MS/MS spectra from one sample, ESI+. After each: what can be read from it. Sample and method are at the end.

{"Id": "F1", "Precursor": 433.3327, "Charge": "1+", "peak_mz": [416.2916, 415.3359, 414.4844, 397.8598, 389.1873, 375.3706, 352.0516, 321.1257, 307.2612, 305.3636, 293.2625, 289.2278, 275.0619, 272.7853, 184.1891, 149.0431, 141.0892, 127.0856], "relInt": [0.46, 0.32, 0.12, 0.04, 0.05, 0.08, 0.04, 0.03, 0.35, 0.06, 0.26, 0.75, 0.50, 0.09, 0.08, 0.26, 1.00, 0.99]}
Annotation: Tentative composition C27H45O4+. A better scan would help confirm this. Some main peaks are unassigned, so the spectrum may be mixed. Retention time: 867 s.

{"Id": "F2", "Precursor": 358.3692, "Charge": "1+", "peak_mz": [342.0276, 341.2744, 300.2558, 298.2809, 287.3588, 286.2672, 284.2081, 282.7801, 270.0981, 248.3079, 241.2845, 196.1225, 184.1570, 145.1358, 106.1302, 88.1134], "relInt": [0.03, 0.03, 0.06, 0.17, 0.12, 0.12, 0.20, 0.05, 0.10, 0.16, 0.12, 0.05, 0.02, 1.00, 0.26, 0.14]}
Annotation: Tentative composition C22H48NO2+. Some main peaks are unassigned, so the spectrum may be mixed. Retention time: 869 s.

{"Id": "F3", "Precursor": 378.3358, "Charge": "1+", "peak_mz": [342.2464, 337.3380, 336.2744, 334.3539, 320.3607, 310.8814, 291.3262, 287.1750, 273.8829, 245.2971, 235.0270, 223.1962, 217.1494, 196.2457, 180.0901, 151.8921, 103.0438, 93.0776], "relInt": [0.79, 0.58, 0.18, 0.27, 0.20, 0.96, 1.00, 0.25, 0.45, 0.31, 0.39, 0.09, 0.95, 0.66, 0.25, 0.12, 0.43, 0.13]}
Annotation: The ion is C22H45NNaO2+. Another ion of the same compound would help confirm this. Some main peaks are unassigned, so the spectrum may be mixed. Retention time: 870 s.

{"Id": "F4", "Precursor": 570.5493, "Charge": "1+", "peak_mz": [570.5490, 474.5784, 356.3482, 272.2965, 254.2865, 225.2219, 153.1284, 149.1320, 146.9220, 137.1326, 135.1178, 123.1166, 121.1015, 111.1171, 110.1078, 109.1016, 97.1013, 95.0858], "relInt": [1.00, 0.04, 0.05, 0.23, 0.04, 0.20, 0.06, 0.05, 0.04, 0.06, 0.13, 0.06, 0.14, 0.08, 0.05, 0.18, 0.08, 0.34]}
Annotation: Low-mass fragments fit 153.1284 C10H17O+, 137.1326 C10H17+, 135.1178 C10H15+, 121.1015 C9H13+, 111.1171 C8H15+, 109.1016 C8H13+, 97.1013 C7H13+, 95.0858 C7H11+. Ranked ion formulas (unconfirmed): C35H72NO4+ (score 0.45, explains 64%). Retention time: 872 s.

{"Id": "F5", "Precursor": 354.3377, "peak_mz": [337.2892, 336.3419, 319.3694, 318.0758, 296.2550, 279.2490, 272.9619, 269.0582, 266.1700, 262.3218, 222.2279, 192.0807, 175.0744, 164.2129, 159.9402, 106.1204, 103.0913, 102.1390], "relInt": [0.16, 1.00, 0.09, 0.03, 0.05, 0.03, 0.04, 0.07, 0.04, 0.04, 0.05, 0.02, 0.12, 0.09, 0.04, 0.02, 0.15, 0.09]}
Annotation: Tentative composition C22H44NO2+. Some main peaks are unassigned, so the spectrum may be mixed. Retention time: 878 s.

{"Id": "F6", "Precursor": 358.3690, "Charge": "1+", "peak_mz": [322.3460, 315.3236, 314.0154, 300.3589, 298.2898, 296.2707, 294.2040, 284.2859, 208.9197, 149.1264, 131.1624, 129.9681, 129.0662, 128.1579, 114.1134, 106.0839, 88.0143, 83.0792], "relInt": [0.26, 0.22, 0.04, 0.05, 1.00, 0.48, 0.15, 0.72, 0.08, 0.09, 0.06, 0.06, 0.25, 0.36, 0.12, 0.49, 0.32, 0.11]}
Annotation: Tentative composition C22H48NO2+. Retention time: 879 s.

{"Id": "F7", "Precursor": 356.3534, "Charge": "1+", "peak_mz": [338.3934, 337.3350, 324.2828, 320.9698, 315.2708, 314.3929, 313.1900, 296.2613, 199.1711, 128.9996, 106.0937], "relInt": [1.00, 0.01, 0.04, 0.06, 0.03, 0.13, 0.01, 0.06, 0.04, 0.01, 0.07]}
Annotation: The ion is C22H46NO2+. A better scan would help confirm this. Some main peaks are unassigned, so the spectrum may be mixed. Retention time: 882 s.

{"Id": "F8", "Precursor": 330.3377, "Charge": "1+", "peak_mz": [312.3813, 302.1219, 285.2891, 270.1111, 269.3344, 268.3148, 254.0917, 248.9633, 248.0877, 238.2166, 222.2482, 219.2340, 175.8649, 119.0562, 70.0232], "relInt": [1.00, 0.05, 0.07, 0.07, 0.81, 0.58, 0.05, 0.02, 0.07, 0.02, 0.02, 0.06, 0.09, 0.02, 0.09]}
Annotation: Tentative composition C20H44NO2+. A better scan would help confirm this. Some main peaks are unassigned, so the spectrum may be mixed. Retention time: 882 s.

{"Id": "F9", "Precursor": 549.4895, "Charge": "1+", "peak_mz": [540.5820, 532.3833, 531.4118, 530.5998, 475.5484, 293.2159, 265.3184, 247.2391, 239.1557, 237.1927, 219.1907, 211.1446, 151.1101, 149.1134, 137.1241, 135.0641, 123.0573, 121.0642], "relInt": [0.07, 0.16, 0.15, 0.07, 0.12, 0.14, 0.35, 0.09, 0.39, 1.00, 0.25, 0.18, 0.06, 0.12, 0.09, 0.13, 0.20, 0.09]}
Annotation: The ion is C35H65O4+. A better scan would help confirm this. Some main peaks are unassigned, so the spectrum may be mixed. Retention time: 883 s.

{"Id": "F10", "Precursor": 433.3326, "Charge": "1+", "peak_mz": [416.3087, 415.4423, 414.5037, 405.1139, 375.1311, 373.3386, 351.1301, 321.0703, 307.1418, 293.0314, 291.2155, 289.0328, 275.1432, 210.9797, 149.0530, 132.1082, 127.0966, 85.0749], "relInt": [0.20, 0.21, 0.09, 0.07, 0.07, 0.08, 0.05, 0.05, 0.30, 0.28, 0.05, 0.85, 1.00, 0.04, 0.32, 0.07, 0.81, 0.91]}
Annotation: Tentative composition C27H45O4+. A better scan would help confirm this. Some main peaks are unassigned, so the spectrum may be mixed. Retention time: 887 s.

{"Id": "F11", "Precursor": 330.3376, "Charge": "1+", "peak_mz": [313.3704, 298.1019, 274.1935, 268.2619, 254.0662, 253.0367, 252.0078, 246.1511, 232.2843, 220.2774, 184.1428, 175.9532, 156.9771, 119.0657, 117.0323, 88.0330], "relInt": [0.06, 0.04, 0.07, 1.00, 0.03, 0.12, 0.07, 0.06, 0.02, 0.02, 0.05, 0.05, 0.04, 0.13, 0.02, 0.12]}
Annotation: Tentative composition C20H44NO2+. Retention time: 893 s.

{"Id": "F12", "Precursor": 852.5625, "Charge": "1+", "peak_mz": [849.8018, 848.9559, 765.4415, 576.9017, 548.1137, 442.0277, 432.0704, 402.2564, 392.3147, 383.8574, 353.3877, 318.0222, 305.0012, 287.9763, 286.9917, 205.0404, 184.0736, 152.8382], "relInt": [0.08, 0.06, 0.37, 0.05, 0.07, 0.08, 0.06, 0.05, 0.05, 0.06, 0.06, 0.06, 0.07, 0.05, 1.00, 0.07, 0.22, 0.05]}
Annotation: Tentative composition C43H83NO13P+. Another ion of the same compound would help confirm this. (p = 0.75). Retention time: 898 s.
Peak assignments: 184.0736 = C5H15NO4P+; 286.9917 = C9H5NO10+•; 287.9763 = C5H7NO11P+

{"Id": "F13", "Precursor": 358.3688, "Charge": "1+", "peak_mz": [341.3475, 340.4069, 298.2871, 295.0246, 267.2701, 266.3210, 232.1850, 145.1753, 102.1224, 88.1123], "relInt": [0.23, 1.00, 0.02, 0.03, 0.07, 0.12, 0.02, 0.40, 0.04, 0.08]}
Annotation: Tentative composition C22H48NO2+. Some main peaks are unassigned, so the spectrum may be mixed. Retention time: 900 s.

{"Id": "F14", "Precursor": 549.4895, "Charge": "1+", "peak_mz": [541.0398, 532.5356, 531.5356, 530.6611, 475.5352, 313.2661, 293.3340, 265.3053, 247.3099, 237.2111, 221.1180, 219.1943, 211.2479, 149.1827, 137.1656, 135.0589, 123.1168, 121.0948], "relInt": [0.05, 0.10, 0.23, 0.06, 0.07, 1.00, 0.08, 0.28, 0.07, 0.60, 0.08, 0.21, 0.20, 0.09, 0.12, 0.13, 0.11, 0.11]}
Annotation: Tentative composition C35H65O4+. A better scan would help confirm this. Some main peaks are unassigned, so the spectrum may be mixed. Retention time: 906 s.

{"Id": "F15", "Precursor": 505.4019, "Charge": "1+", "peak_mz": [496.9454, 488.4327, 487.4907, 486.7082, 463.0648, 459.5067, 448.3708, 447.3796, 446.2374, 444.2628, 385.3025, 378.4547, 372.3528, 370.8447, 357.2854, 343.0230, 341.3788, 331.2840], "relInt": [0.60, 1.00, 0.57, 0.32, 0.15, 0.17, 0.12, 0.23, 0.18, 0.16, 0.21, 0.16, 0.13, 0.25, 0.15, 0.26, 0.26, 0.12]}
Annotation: Tentative composition C30H53N2O4+. A better scan would help confirm this. Some main peaks are unassigned, so the spectrum may be mixed. Retention time: 907 s.

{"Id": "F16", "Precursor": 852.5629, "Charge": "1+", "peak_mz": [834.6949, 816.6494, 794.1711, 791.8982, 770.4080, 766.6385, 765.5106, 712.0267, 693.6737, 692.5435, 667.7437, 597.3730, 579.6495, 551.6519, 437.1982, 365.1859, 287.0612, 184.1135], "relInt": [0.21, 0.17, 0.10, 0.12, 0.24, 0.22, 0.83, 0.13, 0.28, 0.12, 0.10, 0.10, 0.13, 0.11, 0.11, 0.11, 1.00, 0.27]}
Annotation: Tentative composition C43H83NO13P+. Another ion of the same compound would help confirm this. Retention time: 908 s.

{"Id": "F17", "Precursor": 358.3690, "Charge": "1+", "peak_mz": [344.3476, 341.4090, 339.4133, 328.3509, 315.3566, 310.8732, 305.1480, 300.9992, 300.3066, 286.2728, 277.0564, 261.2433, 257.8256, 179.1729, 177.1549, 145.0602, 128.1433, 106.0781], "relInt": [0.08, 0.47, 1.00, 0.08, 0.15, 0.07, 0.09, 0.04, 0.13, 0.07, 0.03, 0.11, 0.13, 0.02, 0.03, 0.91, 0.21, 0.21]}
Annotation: Tentative composition C22H48NO2+. Retention time: 910 s.

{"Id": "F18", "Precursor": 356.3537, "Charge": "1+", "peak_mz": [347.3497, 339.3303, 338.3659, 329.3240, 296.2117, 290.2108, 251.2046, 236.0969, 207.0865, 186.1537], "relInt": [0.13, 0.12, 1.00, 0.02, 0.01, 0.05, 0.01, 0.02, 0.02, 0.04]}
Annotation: The ion is C22H46NO2+. Some main peaks are unassigned, so the spectrum may be mixed. Retention time: 912 s.

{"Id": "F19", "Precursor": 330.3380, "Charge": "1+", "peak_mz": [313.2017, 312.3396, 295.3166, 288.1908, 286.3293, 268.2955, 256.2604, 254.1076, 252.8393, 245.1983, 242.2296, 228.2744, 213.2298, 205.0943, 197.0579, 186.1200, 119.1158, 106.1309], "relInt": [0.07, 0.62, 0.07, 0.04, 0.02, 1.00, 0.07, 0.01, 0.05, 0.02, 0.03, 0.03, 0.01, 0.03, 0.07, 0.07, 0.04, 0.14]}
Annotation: Tentative composition C20H44NO2+. Some main peaks are unassigned, so the spectrum may be mixed. Retention time: 913 s.

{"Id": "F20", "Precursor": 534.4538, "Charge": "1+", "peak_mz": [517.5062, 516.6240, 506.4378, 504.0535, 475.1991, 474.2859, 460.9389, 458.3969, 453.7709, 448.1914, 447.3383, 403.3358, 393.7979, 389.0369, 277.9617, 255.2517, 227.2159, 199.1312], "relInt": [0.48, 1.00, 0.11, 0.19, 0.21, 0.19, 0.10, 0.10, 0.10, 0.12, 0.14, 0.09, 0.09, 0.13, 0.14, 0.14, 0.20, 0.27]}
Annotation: Tentative composition C33H60NO4+. A better scan would help confirm this. Some main peaks are unassigned, so the spectrum may be mixed. Retention time: 914 s.

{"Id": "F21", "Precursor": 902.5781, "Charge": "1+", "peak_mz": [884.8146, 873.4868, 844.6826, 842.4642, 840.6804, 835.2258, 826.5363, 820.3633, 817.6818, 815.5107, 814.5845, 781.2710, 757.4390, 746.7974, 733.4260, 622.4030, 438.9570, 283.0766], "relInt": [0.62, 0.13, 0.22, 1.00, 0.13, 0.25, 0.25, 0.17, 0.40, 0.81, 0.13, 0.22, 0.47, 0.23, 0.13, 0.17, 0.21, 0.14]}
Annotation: Tentative composition C47H85NO13P+. Some main peaks are unassigned, so the spectrum may be mixed. Retention time: 915 s.

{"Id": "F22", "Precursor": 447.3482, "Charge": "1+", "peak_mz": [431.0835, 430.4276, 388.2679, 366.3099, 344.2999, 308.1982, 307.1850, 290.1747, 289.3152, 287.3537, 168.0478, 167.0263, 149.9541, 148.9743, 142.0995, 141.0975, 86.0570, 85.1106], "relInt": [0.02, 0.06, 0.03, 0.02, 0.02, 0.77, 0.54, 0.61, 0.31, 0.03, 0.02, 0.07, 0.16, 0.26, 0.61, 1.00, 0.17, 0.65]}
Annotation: Tentative composition C28H47O4+. Some main peaks are unassigned, so the spectrum may be mixed. Retention time: 916 s.

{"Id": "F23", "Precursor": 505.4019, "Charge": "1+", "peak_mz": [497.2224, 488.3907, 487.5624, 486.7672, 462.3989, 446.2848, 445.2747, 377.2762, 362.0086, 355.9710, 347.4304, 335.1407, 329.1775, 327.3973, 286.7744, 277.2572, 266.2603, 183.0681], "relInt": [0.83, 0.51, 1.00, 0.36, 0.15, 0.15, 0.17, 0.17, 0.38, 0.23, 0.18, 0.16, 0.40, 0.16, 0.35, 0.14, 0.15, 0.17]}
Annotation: Tentative composition C30H53N2O4+. A better scan would help confirm this. Some main peaks are unassigned, so the spectrum may be mixed. Retention time: 918 s.

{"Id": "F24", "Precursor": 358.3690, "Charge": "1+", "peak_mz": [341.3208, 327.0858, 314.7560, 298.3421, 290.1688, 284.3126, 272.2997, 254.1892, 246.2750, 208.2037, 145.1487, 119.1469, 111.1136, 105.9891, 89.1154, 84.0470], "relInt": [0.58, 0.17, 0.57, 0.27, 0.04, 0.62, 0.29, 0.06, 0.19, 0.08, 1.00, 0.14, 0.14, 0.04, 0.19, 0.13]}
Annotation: Tentative composition C22H48NO2+. Retention time: 921 s.

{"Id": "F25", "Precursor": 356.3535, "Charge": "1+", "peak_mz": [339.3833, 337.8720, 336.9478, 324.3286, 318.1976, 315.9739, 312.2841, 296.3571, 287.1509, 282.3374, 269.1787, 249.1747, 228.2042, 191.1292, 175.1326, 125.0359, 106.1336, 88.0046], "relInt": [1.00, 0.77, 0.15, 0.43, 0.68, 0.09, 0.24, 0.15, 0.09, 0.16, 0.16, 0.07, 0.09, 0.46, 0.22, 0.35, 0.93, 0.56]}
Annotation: The ion is C22H46NO2+. Some main peaks are unassigned, so the spectrum may be mixed. Retention time: 923 s.

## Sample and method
Source: Homo sapiens
Instrument: LTQ Orbitrap Velos
Strain: HEK293T
Treatment: viral protein NSP12 plasmid
Material: cells
Time: 48 h
Title: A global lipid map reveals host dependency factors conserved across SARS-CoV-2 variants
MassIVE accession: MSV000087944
